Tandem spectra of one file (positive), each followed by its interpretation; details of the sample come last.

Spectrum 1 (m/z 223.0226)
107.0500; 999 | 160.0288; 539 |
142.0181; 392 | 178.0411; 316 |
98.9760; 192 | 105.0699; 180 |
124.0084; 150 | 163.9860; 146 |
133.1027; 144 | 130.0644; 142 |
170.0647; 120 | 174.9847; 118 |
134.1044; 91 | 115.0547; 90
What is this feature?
No confident formula. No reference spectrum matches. RT 203 s.

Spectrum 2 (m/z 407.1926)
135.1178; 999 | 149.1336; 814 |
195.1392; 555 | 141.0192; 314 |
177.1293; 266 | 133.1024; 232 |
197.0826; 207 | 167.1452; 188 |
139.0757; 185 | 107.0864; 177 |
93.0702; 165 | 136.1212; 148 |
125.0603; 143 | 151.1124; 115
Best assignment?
C18H31O10+; most likely C18H30O10 as [M+H]+. No structure assigned. RT 218 s.
Peak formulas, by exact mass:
- m/z 93.0702 C7H9+
- m/z 107.0864 C8H11+
- m/z 125.0603 C7H9O2+
- m/z 133.1024 C10H13+
- m/z 135.1178 C10H15+
- m/z 139.0757 C8H11O2+
- m/z 141.0192 C6H5O4+
- m/z 149.1336 C11H17+
- m/z 151.1124 C10H15O+
- m/z 177.1293 C12H17O+
- m/z 195.1392 C12H19O2+
- m/z 197.0826 C10H13O4+

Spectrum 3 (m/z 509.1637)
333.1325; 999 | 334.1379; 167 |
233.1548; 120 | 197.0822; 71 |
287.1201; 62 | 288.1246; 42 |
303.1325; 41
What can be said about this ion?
Ion formula probably C22H30NaO12+. RT 216 s.
Peak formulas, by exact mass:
- m/z 197.0822 C10H13O4+
- m/z 233.1548 C15H21O2+
- m/z 333.1325 C16H22NaO6+ (C6H8O6 lost)

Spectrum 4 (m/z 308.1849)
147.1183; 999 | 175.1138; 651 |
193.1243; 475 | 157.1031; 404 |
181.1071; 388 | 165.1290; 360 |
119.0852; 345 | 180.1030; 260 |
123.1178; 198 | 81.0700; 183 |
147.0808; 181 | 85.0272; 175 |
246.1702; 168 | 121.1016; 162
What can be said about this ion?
Ion formula probably C17H26NO4+. This scan alone may not settle the call. RT 221 s.
Peak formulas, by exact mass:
- m/z 81.0700 C6H9+
- m/z 119.0852 C9H11+ (C8H15NO4 lost)
- m/z 121.1016 C9H13+ (C8H13NO4 lost)
- m/z 123.1178 C9H15+ (C8H11NO4 lost)
- m/z 147.0808 C10H11O+ (C7H15NO3 lost)
- m/z 147.1183 C11H15+ (C6H11NO4 lost)
- m/z 157.1031 C12H13+ (C5H13NO4 lost)
- m/z 165.1290 C11H17O+ (C6H9NO3 lost)
- m/z 175.1138 C12H15O+ (C5H11NO3 lost)
- m/z 180.1030 C10H14NO2+ (C7H12O2 lost)
- m/z 193.1243 C12H17O2+ (C5H9NO2 lost)

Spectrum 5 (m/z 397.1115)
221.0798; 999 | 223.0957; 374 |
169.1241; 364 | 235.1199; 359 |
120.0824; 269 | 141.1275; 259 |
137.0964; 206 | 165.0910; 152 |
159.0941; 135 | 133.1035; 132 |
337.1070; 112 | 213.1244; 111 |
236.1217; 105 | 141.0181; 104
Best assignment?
Neutral losses: C6H8O6 to 221.0798. Small ions: 169.1241 C10H17O2+, 120.0824 C8H10N+. Commonly read as 120.0824 (phenylalanine immonium), though other structures fit. No confident formula. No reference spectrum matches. RT 191 s.

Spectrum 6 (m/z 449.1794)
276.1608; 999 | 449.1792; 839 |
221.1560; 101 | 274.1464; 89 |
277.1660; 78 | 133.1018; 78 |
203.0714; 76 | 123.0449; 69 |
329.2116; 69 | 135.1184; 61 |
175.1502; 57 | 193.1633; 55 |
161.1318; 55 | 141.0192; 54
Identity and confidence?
Composition C21H30NaO9+; not identified further. This ion alone may not settle the call. Some main peaks are unassigned, so the spectrum may be mixed. RT 222 s.

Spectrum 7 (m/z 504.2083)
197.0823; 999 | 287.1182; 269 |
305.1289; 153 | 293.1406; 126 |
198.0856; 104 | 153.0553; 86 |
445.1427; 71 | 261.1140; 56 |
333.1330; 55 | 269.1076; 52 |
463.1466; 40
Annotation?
Ion formula probably C22H34NO12+. RT 216 s.
Peak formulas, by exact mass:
- m/z 153.0553 C8H9O3+
- m/z 197.0823 C10H13O4+
- m/z 261.1140 C15H17O4+
- m/z 293.1406 C16H21O5+
- m/z 305.1289 C16H19NO5+•

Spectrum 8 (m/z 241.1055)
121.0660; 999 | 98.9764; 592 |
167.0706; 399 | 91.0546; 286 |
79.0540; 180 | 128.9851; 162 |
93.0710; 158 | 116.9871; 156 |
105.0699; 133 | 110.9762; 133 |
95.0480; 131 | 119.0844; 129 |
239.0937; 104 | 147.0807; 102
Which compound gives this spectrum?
C10H18NaO5+; most likely C10H18O5 as [M+Na]+. No structure assigned. This ion alone may not settle the call. RT 183 s.
Peak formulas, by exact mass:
- m/z 79.0540 C6H7+ (C4H11NaO5 lost)
- m/z 91.0546 C7H7+ (C3H11NaO5 lost)
- m/z 93.0710 C7H9+ (C3H9NaO5 lost)
- m/z 95.0480 C4H8NaO+ (C6H10O4 lost)
- m/z 105.0699 C8H9+ (C2H9NaO5 lost)
- m/z 121.0660 C8H9O+ (C2H9NaO4 lost)
- m/z 147.0807 C10H11O+ (H7NaO4 lost)
- m/z 167.0706 C9H11O3+ (CH7NaO2 lost)

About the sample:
Organism or sample type: Homo sapiens
Acquired on: impact
Sample: method: C18 RP-UHPLC, positive mode, Bruker Maxis Impact; clinical group: type 1 diabetes; material: Urine
Title: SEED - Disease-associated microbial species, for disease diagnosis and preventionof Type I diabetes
